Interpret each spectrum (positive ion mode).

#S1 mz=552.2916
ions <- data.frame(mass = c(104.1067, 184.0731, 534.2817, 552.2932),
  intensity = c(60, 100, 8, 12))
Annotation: Small ions: 104.1067 C5H14NO+. Commonly read as 104.1067 (choline), though other structures fit. It comes off at 10.4 min.

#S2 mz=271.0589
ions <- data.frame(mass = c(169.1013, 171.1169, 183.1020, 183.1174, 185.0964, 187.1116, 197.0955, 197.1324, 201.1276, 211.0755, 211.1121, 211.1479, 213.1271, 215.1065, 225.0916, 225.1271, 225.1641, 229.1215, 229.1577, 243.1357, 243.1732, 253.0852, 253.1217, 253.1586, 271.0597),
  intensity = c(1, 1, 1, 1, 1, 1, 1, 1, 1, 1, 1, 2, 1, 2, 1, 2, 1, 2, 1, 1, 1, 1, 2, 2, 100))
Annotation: Unknown. It comes off at 10.6 min.

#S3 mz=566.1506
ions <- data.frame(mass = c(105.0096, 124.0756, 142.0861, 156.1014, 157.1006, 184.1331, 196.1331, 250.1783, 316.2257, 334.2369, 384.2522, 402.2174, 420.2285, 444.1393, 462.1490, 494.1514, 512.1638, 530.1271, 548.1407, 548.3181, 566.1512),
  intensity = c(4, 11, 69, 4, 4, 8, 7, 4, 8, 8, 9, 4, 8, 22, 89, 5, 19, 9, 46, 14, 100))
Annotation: Neutral losses: H2O to 548.1407. Small ions: 142.0861 C7H12NO2+, 124.0756 C7H10NO+. It comes off at 10.6 min.

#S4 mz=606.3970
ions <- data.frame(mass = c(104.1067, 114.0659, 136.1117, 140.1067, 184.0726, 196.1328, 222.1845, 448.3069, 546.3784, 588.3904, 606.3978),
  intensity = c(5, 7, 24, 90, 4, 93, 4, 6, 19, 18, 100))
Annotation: Neutral losses: C2H4O2 to 546.3784. Small ions: 140.1067 C8H14NO+, 136.1117 C9H14N+, 114.0659 C4H8N3O+. It comes off at 10.6 min.

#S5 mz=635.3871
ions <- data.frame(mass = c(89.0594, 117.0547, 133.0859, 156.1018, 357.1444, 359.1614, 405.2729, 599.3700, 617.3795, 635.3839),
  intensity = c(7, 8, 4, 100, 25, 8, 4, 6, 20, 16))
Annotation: Neutral losses: H2O to 617.3795. Small ions: 156.1018 C8H14NO2+, 117.0547 C5H9O3+, 89.0594 C4H9O2+. It comes off at 10.6 min.

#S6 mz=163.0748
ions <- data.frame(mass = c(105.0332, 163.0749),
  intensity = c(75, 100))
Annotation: Ion formula C10H11O2+; adduct and structure open. A better scan would help confirm this. It comes off at 10.7 min.
Peak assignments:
m/z 163.0749 C10H11O2+ (precursor)
m/z 105.0332 C7H5O+ loss of C3H6O

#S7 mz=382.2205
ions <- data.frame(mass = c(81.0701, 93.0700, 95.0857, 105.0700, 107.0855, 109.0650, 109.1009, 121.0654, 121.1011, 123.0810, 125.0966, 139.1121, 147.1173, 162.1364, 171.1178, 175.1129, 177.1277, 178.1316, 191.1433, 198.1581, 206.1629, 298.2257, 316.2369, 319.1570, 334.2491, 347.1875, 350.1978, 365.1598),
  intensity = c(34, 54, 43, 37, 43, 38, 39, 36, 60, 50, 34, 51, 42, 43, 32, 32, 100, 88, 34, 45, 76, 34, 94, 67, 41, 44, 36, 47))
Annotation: Ion formula C20H32NO6+; adduct and structure open. It comes off at 10.8 min.

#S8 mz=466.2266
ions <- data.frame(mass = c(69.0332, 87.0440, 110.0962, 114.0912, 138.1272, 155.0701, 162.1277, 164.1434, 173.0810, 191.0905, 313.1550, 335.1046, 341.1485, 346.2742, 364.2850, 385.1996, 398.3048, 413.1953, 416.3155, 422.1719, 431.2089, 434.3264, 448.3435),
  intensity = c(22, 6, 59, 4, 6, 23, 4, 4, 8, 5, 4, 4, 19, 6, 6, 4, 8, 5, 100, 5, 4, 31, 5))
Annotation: Ion formula C20H36NO11+; adduct and structure open. Another ion of the same compound would help confirm this. Much of the strong signal is not assigned to this ion. It comes off at 10.9 min.

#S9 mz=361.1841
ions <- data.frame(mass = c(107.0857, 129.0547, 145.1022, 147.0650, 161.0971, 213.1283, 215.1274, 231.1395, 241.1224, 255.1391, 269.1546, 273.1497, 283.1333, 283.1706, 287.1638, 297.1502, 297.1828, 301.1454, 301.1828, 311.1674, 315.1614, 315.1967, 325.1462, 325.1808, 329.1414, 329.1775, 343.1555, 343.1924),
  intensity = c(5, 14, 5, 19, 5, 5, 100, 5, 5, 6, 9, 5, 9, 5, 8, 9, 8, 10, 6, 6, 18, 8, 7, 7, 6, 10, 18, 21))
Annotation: Best ion formula, uncertain: C17H29O8+. The call may need more than this one scan. It comes off at 10.9 min.
Peak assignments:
m/z 241.1224 C16H17O2+ loss of CH12O6
m/z 215.1274 C11H19O4+ loss of C6H10O4
m/z 147.0650 C6H11O4+
m/z 129.0547 C6H9O3+
m/z 107.0857 C8H11+

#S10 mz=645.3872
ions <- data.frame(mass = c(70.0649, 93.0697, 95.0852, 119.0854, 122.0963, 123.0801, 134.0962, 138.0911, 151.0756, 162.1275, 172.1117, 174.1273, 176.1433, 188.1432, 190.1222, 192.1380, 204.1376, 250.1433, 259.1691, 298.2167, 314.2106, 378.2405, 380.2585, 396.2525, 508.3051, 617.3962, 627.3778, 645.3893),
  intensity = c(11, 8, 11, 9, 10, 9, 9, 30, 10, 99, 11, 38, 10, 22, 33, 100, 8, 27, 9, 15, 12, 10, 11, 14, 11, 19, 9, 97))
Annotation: Tentative formulas, best first: C39H53N2O6+ (92% of fragment height). The first would be C39H52N2O6 as [M+H]+. Under C39H53N2O6+: fragment formulas: 627.3778 C39H51N2O5+, 508.3051 C31H42NO5+, 396.2525 C25H34NO3+, 380.2585 C25H34NO2+, 314.2106 C20H28NO2+, 298.2167 C20H28NO+, 259.1691 C17H23O2+, 250.1433 C14H20NO3+, 204.1376 C13H18NO+, 192.1380 C12H18NO+, 190.1222 C12H16NO+, 188.1432 C13H18N+, 176.1433 C12H18N+, 174.1273 C12H16N+, 172.1117 C12H14N+, 162.1275 C11H16N+, 151.0756 C9H11O2+, 138.0911 C8H12NO+, 134.0962 C9H12N+, 123.0801 C8H11O+, 122.0963 C8H12N+, 119.0854 C9H11+, 95.0852 C7H11+, 93.0697 C7H9+, 70.0649 C4H8N+. It comes off at 10.9 min.

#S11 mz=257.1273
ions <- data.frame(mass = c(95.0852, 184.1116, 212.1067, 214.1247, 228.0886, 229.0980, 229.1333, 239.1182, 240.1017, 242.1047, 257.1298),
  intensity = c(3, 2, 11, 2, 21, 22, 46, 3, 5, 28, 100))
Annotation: Neutral losses: NH3 to 240.1017, CO to 229.1333, CH3NO to 212.1067. Small ions: 95.0852 C7H11+. It comes off at 10.9 min.

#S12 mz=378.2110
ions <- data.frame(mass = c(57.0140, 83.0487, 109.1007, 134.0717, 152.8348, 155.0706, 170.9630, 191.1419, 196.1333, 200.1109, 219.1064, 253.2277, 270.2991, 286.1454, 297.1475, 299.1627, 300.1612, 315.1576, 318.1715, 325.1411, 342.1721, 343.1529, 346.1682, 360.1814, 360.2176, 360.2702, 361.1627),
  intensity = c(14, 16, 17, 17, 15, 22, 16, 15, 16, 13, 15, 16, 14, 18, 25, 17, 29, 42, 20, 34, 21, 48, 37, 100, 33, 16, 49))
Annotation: Small ions: 109.1007 C8H13+, 83.0487 C5H7O+. It comes off at 11.0 min.

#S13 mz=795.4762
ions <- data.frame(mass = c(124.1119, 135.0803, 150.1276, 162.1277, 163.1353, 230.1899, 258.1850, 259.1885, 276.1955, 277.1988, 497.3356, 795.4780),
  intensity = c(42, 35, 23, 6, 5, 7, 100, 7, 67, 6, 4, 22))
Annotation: Small ions: 162.1277 C11H16N+, 150.1276 C10H16N+, 135.0803 C9H11O+, 124.1119 C8H14N+. It comes off at 11.0 min.

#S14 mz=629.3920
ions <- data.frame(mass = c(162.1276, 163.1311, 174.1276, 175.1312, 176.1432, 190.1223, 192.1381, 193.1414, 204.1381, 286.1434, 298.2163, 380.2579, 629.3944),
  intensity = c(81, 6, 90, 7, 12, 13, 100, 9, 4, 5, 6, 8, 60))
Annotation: Small ions: 174.1276 C12H16N+, 162.1276 C11H16N+. It comes off at 11.1 min.

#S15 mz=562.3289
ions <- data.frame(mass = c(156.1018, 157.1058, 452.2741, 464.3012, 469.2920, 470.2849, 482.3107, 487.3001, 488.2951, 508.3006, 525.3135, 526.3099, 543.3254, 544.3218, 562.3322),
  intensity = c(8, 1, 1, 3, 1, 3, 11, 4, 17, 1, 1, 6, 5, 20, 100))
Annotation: Neutral losses: 2 H2O to 526.3099. Small ions: 156.1018 C8H14NO2+. It comes off at 11.2 min.

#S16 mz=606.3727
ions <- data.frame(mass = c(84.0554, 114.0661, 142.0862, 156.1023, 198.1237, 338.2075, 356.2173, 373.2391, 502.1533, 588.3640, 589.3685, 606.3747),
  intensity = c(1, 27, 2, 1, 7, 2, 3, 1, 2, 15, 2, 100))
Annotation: Best ion formula, uncertain: C32H52N3O8+. It comes off at 11.2 min.
Peak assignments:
m/z 606.3747 C32H52N3O8+ (precursor)
m/z 588.3640 C32H50N3O7+ loss of H2O
m/z 356.2173 C17H30N3O5+
m/z 338.2075 C17H28N3O4+
m/z 198.1237 C9H16N3O2+
m/z 156.1023 C8H14NO2+
m/z 142.0862 C7H12NO2+
m/z 114.0661 C4H8N3O+
m/z 84.0554 C3H6N3+

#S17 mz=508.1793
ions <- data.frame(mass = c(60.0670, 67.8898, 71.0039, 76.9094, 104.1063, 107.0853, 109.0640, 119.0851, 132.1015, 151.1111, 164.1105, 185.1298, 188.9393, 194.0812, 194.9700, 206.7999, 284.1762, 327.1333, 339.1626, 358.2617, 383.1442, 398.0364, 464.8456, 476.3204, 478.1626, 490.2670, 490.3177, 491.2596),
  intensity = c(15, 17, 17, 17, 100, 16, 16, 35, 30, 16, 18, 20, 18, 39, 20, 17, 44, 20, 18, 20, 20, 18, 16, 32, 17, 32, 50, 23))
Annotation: Ion formula C24H30NO11+; adduct and structure open. A better scan would help confirm this. It comes off at 11.2 min.

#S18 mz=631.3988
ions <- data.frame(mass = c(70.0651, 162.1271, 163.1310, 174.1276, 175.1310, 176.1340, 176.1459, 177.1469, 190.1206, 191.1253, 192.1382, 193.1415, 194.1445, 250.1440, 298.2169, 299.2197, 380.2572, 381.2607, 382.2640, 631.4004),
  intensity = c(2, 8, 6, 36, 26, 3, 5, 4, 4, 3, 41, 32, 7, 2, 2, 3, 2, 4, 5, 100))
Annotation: Small ions: 174.1276 C12H16N+, 162.1271 C11H16N+. It comes off at 11.3 min.

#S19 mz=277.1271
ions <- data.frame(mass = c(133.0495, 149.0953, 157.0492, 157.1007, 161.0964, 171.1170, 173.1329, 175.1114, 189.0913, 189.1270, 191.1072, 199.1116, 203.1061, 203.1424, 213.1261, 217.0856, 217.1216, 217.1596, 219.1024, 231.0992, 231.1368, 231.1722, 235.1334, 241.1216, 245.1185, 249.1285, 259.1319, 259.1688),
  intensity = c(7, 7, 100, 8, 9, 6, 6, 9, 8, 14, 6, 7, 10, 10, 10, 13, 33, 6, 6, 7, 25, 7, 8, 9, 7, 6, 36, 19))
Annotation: Likely Triethyl citrate, CCOC(=O)CC(O)(CC(=O)OCC)C(=O)OCC or a close isomer (C12H20O7, [M+H]+). It comes off at 11.3 min.

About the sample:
Source given for the study: environmental samples
Acquired on: LTQ Orbitrap Elite
Extract: solid phase extraction, PPL 200 mg
Material: bulk seawater dissolved organic matter
Dataset: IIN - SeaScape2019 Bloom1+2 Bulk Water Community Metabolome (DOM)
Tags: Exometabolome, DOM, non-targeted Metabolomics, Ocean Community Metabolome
